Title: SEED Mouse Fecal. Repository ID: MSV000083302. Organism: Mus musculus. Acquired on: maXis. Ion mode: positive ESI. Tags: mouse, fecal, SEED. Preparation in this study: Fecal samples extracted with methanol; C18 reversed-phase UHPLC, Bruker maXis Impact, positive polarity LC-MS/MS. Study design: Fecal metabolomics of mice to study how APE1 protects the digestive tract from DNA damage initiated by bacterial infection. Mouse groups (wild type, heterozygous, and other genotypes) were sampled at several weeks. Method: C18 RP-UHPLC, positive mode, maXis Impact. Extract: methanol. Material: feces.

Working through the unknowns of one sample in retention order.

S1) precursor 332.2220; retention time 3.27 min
70.066 8 C4H8N+
84.082 7 C5H10N+
86.098 50 C5H12N+
110.072 9 C5H8N3+
120.082 14 C8H10N+
128.109 11 C7H14NO+
132.103 8 C6H14NO2+
158.099 7
173.131 100 C8H17N2O2+ (loss of C7H13NO3)
174.133 4
175.119 6
195.116 6
219.141 4 C14H19O2+ (loss of CH11N3O3)
254.168 4
What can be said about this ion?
Ion C15H30N3O5+, likely [M+H]+ of C15H29N3O5; structure open. Likely class: Carboxylic acids and derivatives. Confidence 0.90.
Candidates for C15H29N3O5 [M+H]+, with the chance of each: 0.16 Ser-Ile-Ile, CCC(C)C(NC(=O)C(NC(=O)C(N)CO)C(C)CC)C(=O)O; 0.10 Ser-Ile-Leu, CCC(C)C(NC(=O)C(N)CO)C(=O)NC(CC(C)C)C(=O)O; 0.04 Ser-Leu-Leu, CC(C)CC(NC(=O)C(CC(C)C)NC(=O)C(N)CO)C(=O)O; 0.04 Ser-Leu-Ile, CCC(C)C(NC(=O)C(CC(C)C)NC(=O)C(N)CO)C(=O)O; 0.66 none of these

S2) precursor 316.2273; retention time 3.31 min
70.066 11 C4H8N+
86.098 100 C5H12N+
120.083 23 C8H10N+ (loss of C7H20N2O4)
129.104 11 C6H13N2O+ (loss of C9H17NO3)
130.088 9 C6H12NO2+ (loss of C9H18N2O2)
145.103 8 C11H13+ (loss of C4H17N3O4)
157.135 63 C8H17N2O+ (loss of C7H13NO3)
158.096 7 C11H12N+ (loss of C4H18N2O4)
159.118 8 C12H15+ (loss of C3H15N3O4)
167.070 10
172.110 27 C7H14N3O2+ (loss of C8H16O2)
185.133 8 C14H17+ (loss of CH13N3O4)
188.074 9
314.210 9
What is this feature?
Best ion formula, uncertain: C15H30N3O4+. A better scan would help confirm this. Confidence 0.69.

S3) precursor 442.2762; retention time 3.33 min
86.099 4 C5H12N+
107.051 18 C7H7O+
149.062 5
205.136 17 C12H17N2O+
206.121 100 C12H16NO2+
207.124 15
220.135 7 C13H18NO2+
276.211 7 C16H26N3O+ (loss of C9H10O3)
277.195 13
294.221 7
297.080 6
357.102 7
425.252 5
442.275 23 C25H36N3O4+ (precursor)
Identity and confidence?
Ion C25H36N3O4+, likely [M+H]+ of C25H35N3O4; structure open. Likely class: Phenols. Confidence 0.84.
Candidates for C25H35N3O4 [M+H]+, with the chance of each: 0.11 NCCCCN(CCCNC(=O)CCc1ccc(O)cc1)C(=O)CCc1ccc(O)cc1 (in silico); 0.05 O=C(CCc1ccc(O)cc1)NCCCCNCCCNC(=O)CCc1ccc(O)cc1 (in silico); 0.84 none of these

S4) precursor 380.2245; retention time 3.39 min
70.066 9 C4H8N+
86.098 49 C5H12N+
110.072 15 C5H8N3+
120.083 52 C8H10N+
129.104 9 C6H13N2O+
142.124 28 C8H16NO+
152.110 8
166.089 36 C9H12NO2+
187.147 100
188.148 8
197.132 9 C15H17+ (loss of C4H13N3O5)
215.140 10 C10H19N2O3+ (loss of C9H11NO2)
235.121 8
267.137 9
Best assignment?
Ion C19H30N3O5+, likely [M+H]+ of C19H29N3O5; structure open. A better scan would help confirm this. Confidence 0.74.
Candidates for C19H29N3O5 [M+H]+, with the chance of each: 0.19 Thr-Leu-Phe, CC(C)CC(NC(=O)C(N)C(C)O)C(=O)NC(Cc1ccccc1)C(=O)O; 0.15 Thr-Ile-Phe, CCC(C)C(NC(=O)C(N)C(C)O)C(=O)NC(Cc1ccccc1)C(=O)O; 0.04 Ile-Thr-Phe, CCC(C)C(N)C(=O)NC(C(=O)NC(Cc1ccccc1)C(=O)O)C(C)O; 0.62 none of these

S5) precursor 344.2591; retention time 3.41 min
72.082 27 C4H10N+
84.083 6 C5H10N+
85.030 7 C4H5O2+
86.098 100 C5H12N+
87.101 6
110.071 7 C5H8N3+
120.084 9
132.104 8 C6H14NO2+
137.097 6 C9H13O+
185.167 61 C10H21N2O+ (loss of C7H13NO3)
199.184 5
213.162 6 C11H21N2O2+ (loss of C6H13NO2)
231.174 5
245.189 14
Identity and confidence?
[M+H]+ of C17H33N3O4; a weak lead is Val-Leu-Ile, CCC(C)C(NC(=O)C(CC(C)C)NC(=O)C(N)C(C)C)C(=O)O or something close to it. Likely class: Polypeptides. Confidence 0.51.
Candidates for C17H33N3O4 [M+H]+, with the chance of each: 0.06 Val-Ile-Ile, CCC(C)C(NC(=O)C(NC(=O)C(N)C(C)C)C(C)CC)C(=O)O; 0.04 Val-Ile-Leu, CCC(C)C(NC(=O)C(N)C(C)C)C(=O)NC(CC(C)C)C(=O)O; 0.03 Val-Leu-Ile, CCC(C)C(NC(=O)C(CC(C)C)NC(=O)C(N)C(C)C)C(=O)O; 0.87 none of these

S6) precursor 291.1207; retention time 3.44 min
129.071 11 C10H9+ (loss of C5H10N2O2S)
130.066 25 C9H8N+ (loss of C6H11NO2S)
144.083 100
145.086 9
146.063 29 C6H12NOS+ (loss of C9H7NO)
150.057 9
155.077 10
156.082 23 C11H10N+ (loss of C4H9NO2S)
158.062 11 C10H8NO+ (loss of C5H11NOS)
158.096 16 C11H12N+ (loss of C4H7NO2S)
168.081 27 C12H10N+ (loss of C3H9NO2S)
170.099 99
171.102 15
188.073 21
Best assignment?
Ion C15H19N2O2S+, likely [M+H]+ of C15H18N2O2S; structure open. Confidence 0.85.
Candidates for C15H18N2O2S [M+H]+, with the chance of each: 0.18 CSCCC1NC(C(=O)O)Cc2c1[nH]c1ccccc21 (in silico); 0.82 none of these

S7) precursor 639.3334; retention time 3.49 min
116.073 33 C5H10NO2+
120.083 24 C8H10N+
218.106 25
263.143 100
265.159 41
279.139 34 C19H19O2+
293.154 35
295.170 71 C20H23O2+
313.181 58
323.165 50
331.192 43
341.176 34
440.225 23
470.236 27
What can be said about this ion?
Ion C30H47N4O11+, likely [M+H]+ of C30H46N4O11; structure open. A better scan would help confirm this. Confidence 0.70.
Candidates for C30H46N4O11 [M+H]+, with the chance of each: 0.06 CC(C)CC(NC(=O)C(NCC(=O)C(O)C(O)C(O)CO)C(C)O)C(=O)NC(Cc1ccccc1)C(=O)N1CCCC1C(=O)O (in silico); 0.05 CCC(C)C(NC(=O)C(NCC(=O)C(O)C(O)C(O)CO)C(C)O)C(=O)NC(Cc1ccccc1)C(=O)N1CCCC1C(=O)O (in silico); 0.89 none of these

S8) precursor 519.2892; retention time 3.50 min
86.098 15 C5H12N+
116.072 57 C5H10NO2+
120.083 54 C8H10N+
121.084 6
173.132 11 C13H17+
183.153 8
211.147 100
212.152 13
229.157 38
239.143 46 C17H19O+
240.146 6
257.154 22 C17H21O2+
263.143 49
264.146 11
Which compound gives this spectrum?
Ion C26H39N4O7+, likely [M+H]+ of C26H38N4O7; structure open. A better scan would help confirm this. Confidence 0.78.

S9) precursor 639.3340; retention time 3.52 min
116.073 37 C5H10NO2+
120.083 26 C8H10N+
218.106 28
236.117 27
251.143 26 C18H19O+
263.143 100 C19H19O+
265.160 46 C19H21O+
279.139 34
293.155 35 C20H21O2+
295.170 73 C20H23O2+
313.182 64 C20H25O3+
323.166 50 C21H23O3+
331.192 47
341.177 32
What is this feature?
Ion C30H47N4O11+, likely [M+H]+ of C30H46N4O11; structure open. A better scan would help confirm this. Confidence 0.74.
Candidates for C30H46N4O11 [M+H]+, with the chance of each: 0.07 CC(C)CC(NC(=O)C(NCC(=O)C(O)C(O)C(O)CO)C(C)O)C(=O)NC(Cc1ccccc1)C(=O)N1CCCC1C(=O)O (in silico); 0.06 CCC(C)C(NC(=O)C(NCC(=O)C(O)C(O)C(O)CO)C(C)O)C(=O)NC(Cc1ccccc1)C(=O)N1CCCC1C(=O)O (in silico); 0.87 none of these

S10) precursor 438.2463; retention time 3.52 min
119.052 9
120.083 6 C8H10N+
147.046 100 C9H7O2+
148.050 11
203.123 5
204.105 75 C12H14NO2+
205.109 12
218.122 5
221.133 7 C17H17+
275.180 23 C21H23+ (loss of C4H9N3O4)
276.182 5
292.207 37
293.210 8
438.247 9
Identity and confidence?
Tentatively Dicoumaroyl Spermidine, O=C(C=Cc1ccc(O)cc1)NCCCCNCCCNC(=O)C=Cc1ccc(O)cc1 (C25H31N3O4, [M+H]+). Confidence 0.51.
Candidates for C25H31N3O4 [M+H]+, with the chance of each: 0.51 Dicoumaroyl Spermidine, O=C(C=Cc1ccc(O)cc1)NCCCCNCCCNC(=O)C=Cc1ccc(O)cc1; 0.09 O=C1CC(c2ccc(O)cc2)NCCCN(C(=O)C=Cc2ccc(O)cc2)CCCCN1; 0.03 O=C1CC(c2ccc(O)cc2)NCCCCN(C(=O)C=Cc2ccc(O)cc2)CCCN1 (in silico); 0.37 none of these

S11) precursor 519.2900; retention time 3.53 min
86.098 14 C5H12N+
116.073 53 C5H10NO2+
120.083 60 C8H10N+
173.132 12 C13H17+
183.152 9 C10H19N2O+
206.121 30 C12H16NO2+
211.148 100 C16H19+
212.150 12
229.159 50 C16H21O+
239.143 49
257.155 21 C17H21O2+
263.144 61 C19H19O+
264.147 12
425.250 10 C25H33N2O4+ (loss of CH6N2O3)
Best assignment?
Ion C26H39N4O7+, likely [M+H]+ of C26H38N4O7; structure open. A better scan would help confirm this. Confidence 0.78.

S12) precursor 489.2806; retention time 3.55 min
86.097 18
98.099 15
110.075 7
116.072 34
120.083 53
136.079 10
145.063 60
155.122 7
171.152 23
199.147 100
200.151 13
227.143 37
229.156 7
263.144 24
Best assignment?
Fragments with one fitting formula: 116.072 C5H10NO2+, 86.097 C5H12N+. Often a marker: 86.097 (leucine or isoleucine immonium); isomers are possible.

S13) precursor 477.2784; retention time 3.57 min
86.098 4 C5H12N+
101.073 4
116.073 29 C5H10NO2+
120.083 37 C8H10N+
121.086 4
142.125 5
143.121 3
187.147 100 C14H19+
188.150 13
215.143 30
216.145 4
263.143 32
264.146 5
362.213 2
What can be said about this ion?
Best ion formula, uncertain: C24H37N4O6+. A better scan would help confirm this. Confidence 0.62.

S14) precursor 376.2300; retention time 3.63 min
70.067 26 C4H8N+
72.082 12 C4H10N+
86.098 28 C5H12N+
110.073 9 C5H8N3+
120.083 100 C8H10N+
132.082 10 C9H10N+
159.093 9 C10H11N2+
166.088 12 C9H12NO2+
172.119 10
185.167 14 C10H21N2O+ (loss of C10H9NO3)
217.139 17
219.151 10 C13H19N2O+ (loss of C7H11NO3)
235.125 8
263.143 56
Which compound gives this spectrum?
Ion C20H30N3O4+, likely [M+H]+ of C20H29N3O4; structure open. Confidence 0.72.

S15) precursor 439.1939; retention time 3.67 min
72.083 23 C4H10N+
86.099 35
120.083 89 C8H10N+
137.063 100
201.057 60 C12H9O3+
256.066 28
265.091 26
291.073 37
323.098 63
324.099 24
380.116 25 C21H18NO6+ (loss of C3H9N)
422.164 91 C24H24NO6+ (loss of NH3)
423.169 26
439.196 36
Identity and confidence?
Best ion formula, uncertain: C24H27N2O6+. A better scan would help confirm this. Confidence 0.61.

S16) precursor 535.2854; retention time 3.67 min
86.099 22 C5H12N+
116.073 56 C5H10NO2+
120.083 57 C8H10N+
130.089 41
132.068 47 C5H10NO3+
225.163 67
243.174 43 C17H23O+
245.154 100
246.158 14
253.158 36
263.143 100
264.147 14
271.170 15 C18H23O2+
273.149 37
Which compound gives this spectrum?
Best ion formula, uncertain: C26H39N4O8+. A better scan would help confirm this. Confidence 0.73.

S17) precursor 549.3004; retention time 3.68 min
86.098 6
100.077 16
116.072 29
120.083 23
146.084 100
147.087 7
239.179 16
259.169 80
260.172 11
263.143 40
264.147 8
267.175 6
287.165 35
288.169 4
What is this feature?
Fragments with one fitting formula: 116.072 C5H10NO2+, 86.098 C5H12N+.

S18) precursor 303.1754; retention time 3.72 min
84.082 6 C5H10N+
107.052 8
109.075 5 C6H9N2+ (loss of C11H14O3)
109.104 9
110.099 7
120.082 19 C8H10N+ (loss of C9H13NO3)
121.091 9
124.079 28
138.092 15 C8H12NO+ (loss of C9H11NO2)
146.101 7
162.096 5
180.105 100 C10H14NO2+ (loss of C7H9NO)
286.054 12
301.074 16
What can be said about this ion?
Best ion formula, uncertain: C17H23N2O3+. A better scan would help confirm this. Confidence 0.72.

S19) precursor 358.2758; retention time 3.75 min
81.072 7 C6H9+
86.098 100 C5H12N+
109.066 7 C7H9O+
110.071 10 C5H8N3+
120.084 10
163.121 10
170.062 14 C11H8NO+ (loss of C7H28N2O3)
183.114 7 C9H15N2O2+ (loss of C9H21NO2)
188.076 9
198.114 8 C10H16NO3+ (loss of C8H20N2O)
199.184 40 C11H23N2O+ (loss of C7H13NO3)
242.146 7
245.189 12
356.248 9
Best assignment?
Ion C18H36N3O4+, likely [M+H]+ of C18H35N3O4; structure open. A better scan would help confirm this. Confidence 0.87.
Candidates for C18H35N3O4 [M+H]+, with the chance of each: 0.10 Leu-leu-leu, CC(C)CC(N)C(=O)NC(CC(C)C)C(=O)NC(CC(C)C)C(=O)O; 0.03 Leu-Leu-Ile, CCC(C)C(NC(=O)C(CC(C)C)NC(=O)C(N)CC(C)C)C(=O)O; 0.03 Ile-Ile-Ile, CCC(C)C(N)C(=O)NC(C(=O)NC(C(=O)O)C(C)CC)C(C)CC; 0.84 none of these

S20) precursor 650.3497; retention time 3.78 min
100.077 18 C5H10NO+
116.073 24
120.083 31 C8H10N+
247.133 100 C15H19O3+
250.133 80
263.144 46 C19H19O+
273.166 19 C21H21+
274.142 23
342.208 18 C21H28NO3+
360.220 64 C21H30NO4+
363.218 49
370.202 16
388.212 35
391.213 26
What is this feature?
Best ion formula, uncertain: C31H48N5O10+. A better scan would help confirm this. Confidence 0.50.

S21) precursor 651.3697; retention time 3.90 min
229.159 25 C16H21O+
264.127 58
282.138 30
311.180 52
339.176 41
341.191 66
359.202 100
360.206 23
369.187 51
377.213 33 C20H29N2O5+
387.197 63
452.261 30
482.272 34
500.283 29
Annotation?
Ion C32H51N4O10+, likely [M+H]+ of C32H50N4O10; structure open. Likely class: Carboxylic acids and derivatives. A better scan would help confirm this. Confidence 0.87.
Candidates for C32H50N4O10 [M+H]+, with the chance of each: 0.14 CC(C)CC(NC(=O)C(Cc1ccccc1)NCC(=O)C(O)C(O)C(O)CO)C(=O)NC(CC(C)C)C(=O)N1CCCC1C(=O)O (in silico); 0.86 none of these

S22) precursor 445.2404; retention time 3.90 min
72.083 6 C4H10N+
120.082 2
122.037 2
137.062 66 C8H9O2+
138.066 7
179.073 17
180.077 2
249.163 2
250.148 100
251.151 19
252.154 2
267.175 59
268.177 9
445.241 6
Which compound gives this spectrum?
Tentatively JBIR-94, COc1cc(CCC(=O)NCCCCNC(=O)CCc2ccc(O)c(OC)c2)ccc1O (C24H32N2O6, [M+H]+). Likely class: Phenols. Confidence 0.69.
Candidates for C24H32N2O6 [M+H]+, with the chance of each: 0.69 JBIR-94, COc1cc(CCC(=O)NCCCCNC(=O)CCc2ccc(O)c(OC)c2)ccc1O; 0.31 none of these

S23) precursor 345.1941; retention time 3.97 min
93.070 6
107.086 5 C8H11+
120.083 5
121.104 5
123.084 5
130.067 7
133.105 4
135.117 4
156.080 4
204.179 5
267.211 11
273.171 100
274.176 13
345.193 74
What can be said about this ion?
Ion C15H30NaO7+, likely [M+Na]+ of C15H30O7; structure open. A better scan would help confirm this. Confidence 0.81.
Candidates for C15H30O7 [M+Na]+, with the chance of each: 0.33 CCCCOCCOCCOCCOCCOCCC(=O)O; 0.67 none of these

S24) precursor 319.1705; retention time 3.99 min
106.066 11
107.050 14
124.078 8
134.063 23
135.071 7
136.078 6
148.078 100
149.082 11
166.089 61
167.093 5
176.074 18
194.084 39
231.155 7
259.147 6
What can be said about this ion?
Ion C17H23N2O4+, likely [M+H]+ of C17H22N2O4; structure open. Much of the strong signal is not assigned to this ion.

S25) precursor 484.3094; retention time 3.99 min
86.098 26 C5H12N+
110.073 8 C5H8N3+
116.073 22 C5H10NO2+
120.083 58 C8H10N+
156.079 6
229.159 15 C16H21O+
233.169 100
261.164 40
420.293 7
438.302 6
466.297 8
467.299 3
482.292 3
484.309 22
Which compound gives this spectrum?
Best ion formula, uncertain: C23H42N5O6+. This spectrum alone may not be enough to confirm it. Confidence 0.51.

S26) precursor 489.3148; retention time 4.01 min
70.067 2
86.098 36 C5H12N+
116.073 25 C5H10NO2+
117.076 2
120.083 59 C8H10N+
121.086 6
199.184 3
229.159 19 C16H21O+
230.162 3
233.169 100 C14H21N2O+
234.172 18
261.164 42
262.167 8
374.250 2
Which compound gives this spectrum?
Composition C26H41N4O5+; not identified further. Likely class: Polypeptides. A better scan would help confirm this. Confidence 0.92.

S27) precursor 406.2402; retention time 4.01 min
86.099 24
100.078 29 C5H10NO+
112.113 45 C7H14N+
120.081 10 C8H10N+
126.130 9 C8H16N+
130.068 7
141.139 11 C8H17N2+
162.115 41 C7H16NO3+
163.119 8
169.135 67 C9H17N2O+
213.163 100
214.168 11
313.110 14
355.123 12
Identity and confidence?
Ion C21H32N3O5+, likely [M+H]+ of C21H31N3O5; structure open. A better scan would help confirm this. Confidence 0.75.

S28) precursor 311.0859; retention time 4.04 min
92.051 18 C6H6N+
108.046 41 C6H6NO+
127.052 4
141.056 5 C7H9O3+ (loss of C5H6N4OS)
154.064 11
155.071 8 C8H11O3+ (loss of C4H4N4OS)
156.014 38 C6H6NO2S+ (loss of C6H9N3O2)
156.079 100
157.082 7
173.061 8
218.026 9
230.083 5
245.107 12 C12H13N4O2+ (loss of H2O2S)
311.086 17 C12H15N4O4S+ (precursor)
Best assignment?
Tentatively Sulfadimethoxine, COc1cc(NS(=O)(=O)c2ccc(N)cc2)nc(OC)n1 (C12H14N4O4S, [M+H]+). Likely class: Benzene and substituted derivatives. A better scan would help confirm this. Confidence 0.68.
Candidates for C12H14N4O4S [M+H]+, with the chance of each: 0.68 Sulfadimethoxine, COc1cc(NS(=O)(=O)c2ccc(N)cc2)nc(OC)n1; 0.08 sulphamoprine, COc1cc(OC)nc(NS(=O)(=O)c2ccc(N)cc2)n1; 0.04 Sulfadoxine, COc1ncnc(NS(=O)(=O)c2ccc(N)cc2)c1OC; 0.20 none of these

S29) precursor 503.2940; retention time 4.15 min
86.098 3
100.078 3
112.114 10 C7H14N+
116.073 22 C5H10NO2+
120.083 20 C8H10N+
126.130 3
127.089 4
169.136 30
197.131 8
213.163 100
214.166 14
241.159 34 C17H21O+
242.162 5
263.143 25
What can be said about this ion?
Ion C26H39N4O6+, likely [M+H]+ of C26H38N4O6; structure open. A better scan would help confirm this. Confidence 0.83.
